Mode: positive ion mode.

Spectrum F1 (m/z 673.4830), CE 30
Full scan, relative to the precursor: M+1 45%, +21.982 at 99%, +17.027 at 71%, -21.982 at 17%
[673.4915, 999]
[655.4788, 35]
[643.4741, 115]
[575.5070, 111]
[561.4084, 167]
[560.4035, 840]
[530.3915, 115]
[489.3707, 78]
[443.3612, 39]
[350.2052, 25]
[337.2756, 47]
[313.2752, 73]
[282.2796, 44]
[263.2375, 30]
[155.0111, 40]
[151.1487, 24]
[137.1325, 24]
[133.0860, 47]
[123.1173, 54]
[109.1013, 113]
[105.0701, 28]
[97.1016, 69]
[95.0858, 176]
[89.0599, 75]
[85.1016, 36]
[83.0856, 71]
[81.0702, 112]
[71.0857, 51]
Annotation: Precursor loses H3PO4 to 575.5070. No formula scored well. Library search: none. RT 432 s.

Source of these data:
Organism: Chryseobacterium timonianum
MS platform: Thermo Orbitrap Exploris 120
Group: psychrophile
Treatment: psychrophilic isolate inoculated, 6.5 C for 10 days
Strain: isolate G5
Material: sterilized milk culture
Method: positive ion mode
Run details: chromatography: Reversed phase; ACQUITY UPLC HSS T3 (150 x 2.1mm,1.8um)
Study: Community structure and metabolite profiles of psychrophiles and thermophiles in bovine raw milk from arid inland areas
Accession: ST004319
